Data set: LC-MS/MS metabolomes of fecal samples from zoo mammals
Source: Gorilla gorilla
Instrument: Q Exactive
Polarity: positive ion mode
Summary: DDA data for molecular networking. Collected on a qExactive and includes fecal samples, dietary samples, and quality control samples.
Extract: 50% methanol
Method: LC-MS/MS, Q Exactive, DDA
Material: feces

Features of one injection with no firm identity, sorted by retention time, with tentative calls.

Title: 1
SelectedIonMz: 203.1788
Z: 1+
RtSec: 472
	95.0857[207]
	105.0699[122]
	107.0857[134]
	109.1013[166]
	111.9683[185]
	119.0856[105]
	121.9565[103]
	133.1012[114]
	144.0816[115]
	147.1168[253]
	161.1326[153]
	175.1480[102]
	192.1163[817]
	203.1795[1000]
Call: Ion formula C15H23+; adduct and structure open.
Assigned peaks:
  m/z 203.1795 precursor
  m/z 175.1480 C13H19+ (C2H4 lost)
  m/z 161.1326 C12H17+ (C3H6 lost)
  m/z 147.1168 C11H15+ (C4H8 lost)
  m/z 133.1012 C10H13+ (C5H10 lost)
  m/z 119.0856 C9H11+ (C6H12 lost)
  m/z 109.1013 C8H13+ (C7H10 lost)
  m/z 107.0857 C8H11+ (C7H12 lost)
  m/z 105.0699 C8H9+ (C7H14 lost)
  m/z 95.0857 C7H11+

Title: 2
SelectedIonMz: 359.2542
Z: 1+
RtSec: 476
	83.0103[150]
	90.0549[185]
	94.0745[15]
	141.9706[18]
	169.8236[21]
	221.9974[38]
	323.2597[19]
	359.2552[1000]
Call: Ion formula C21H36NaO3+; adduct and structure open. This ion alone may not settle the call.

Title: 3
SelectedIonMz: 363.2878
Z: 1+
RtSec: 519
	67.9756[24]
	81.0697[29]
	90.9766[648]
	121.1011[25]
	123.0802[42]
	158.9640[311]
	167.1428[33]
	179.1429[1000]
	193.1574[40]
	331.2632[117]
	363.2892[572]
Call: Best ion formula, uncertain: C23H39O3+. The call may need more than this one scan.
Assigned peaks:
  m/z 363.2892 precursor
  m/z 331.2632 C22H35O2+ (CH4O lost)
  m/z 179.1429 C12H19O+
  m/z 123.0802 C8H11O+
